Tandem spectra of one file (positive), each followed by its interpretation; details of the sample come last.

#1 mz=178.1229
178.1218 999 precursor
119.0493 535 C8H7O+ (loss of C3H9N)
91.0543 533 C7H7+ (loss of C4H9NO)
58.0655 95 C3H8N+
88.0223 83
155.1088 63
83.1162 59
57.9720 52
ID: [M]+ of C11H16NO; best candidate, uncertain: trimethyl(phenacyl)azanium, C[N+](C)(C)CC(=O)c1ccccc1. RT 1305 s.
Possible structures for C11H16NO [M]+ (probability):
- trimethyl(phenacyl)azanium, C[N+](C)(C)CC(=O)c1ccccc1 (0.50)
- other (0.50)

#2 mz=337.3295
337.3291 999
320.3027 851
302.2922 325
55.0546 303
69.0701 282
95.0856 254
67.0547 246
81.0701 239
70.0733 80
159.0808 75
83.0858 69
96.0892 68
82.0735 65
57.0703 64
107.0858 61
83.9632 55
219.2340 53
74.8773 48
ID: Composition C22H42NO+; not identified further. What was isolated is the M+1 isotope of that ion. RT 1156 s.

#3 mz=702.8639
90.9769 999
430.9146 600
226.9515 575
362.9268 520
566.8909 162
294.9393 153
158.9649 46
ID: Probably not a sample metabolite as such: salt cluster ion, C10H10O20Na11+. RT 1342 s.

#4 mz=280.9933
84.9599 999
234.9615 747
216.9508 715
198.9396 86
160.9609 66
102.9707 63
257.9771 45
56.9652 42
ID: Likely inorganic or metal-containing ion. RT 1366 s.

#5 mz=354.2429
159.1171 999 C12H15+
161.0964 550 C11H13O+
119.0858 417 C9H11+
105.0700 314 C8H9+
262.2251 263
131.0859 233 C10H11+
354.2421 219 precursor
91.0545 143 C7H7+
67.0546 121 C5H7+
81.0700 120 C6H9+
143.0858 117 C11H11+
189.1275 99 C13H17O+
117.0700 90 C9H9+
145.1009 85 C11H13+
95.0856 66 C7H11+
93.0702 61 C7H9+
133.1015 61 C10H13+
244.2138 57
ID: Likely formula C23H28O2 ([M+NH4]+, ion C23H32NO2+). RT 1138 s.

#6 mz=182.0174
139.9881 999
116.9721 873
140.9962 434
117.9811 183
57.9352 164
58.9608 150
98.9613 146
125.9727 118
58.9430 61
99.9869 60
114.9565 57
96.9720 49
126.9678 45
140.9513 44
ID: Likely inorganic or metal-containing ion. RT 1365 s.

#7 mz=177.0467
177.0468 999 precursor
141.0700 430 C11H9+ (loss of HCl)
142.0775 362 C11H10+•
107.2071 44
83.7917 41
90.4802 36
55.5268 32
ID: Composition C11H10Cl+; not identified further. RT 1114 s.
Possible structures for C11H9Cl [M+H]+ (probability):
- 2-(chloromethylidene)-1H-naphthalene, ClC=C1C=Cc2ccccc2C1 (0.16)
- 1-chloro-3-methylazulene, Cc1cc(Cl)c2cccccc1-2 (0.07)
- other (0.77)

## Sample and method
Species: Camellia sinensis
Acquired on: Thermo Q-Exactive Focus
Preparation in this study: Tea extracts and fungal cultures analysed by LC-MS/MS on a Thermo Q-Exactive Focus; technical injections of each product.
Treatment: Keemum an tea
Factory: Anhui Huangshan Juhuite Tea Co. Ltd
Time: 1 years storage
Material: dark tea leaves
Project: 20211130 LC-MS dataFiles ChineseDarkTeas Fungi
Tags: Chinese dark teas, fungi
Repository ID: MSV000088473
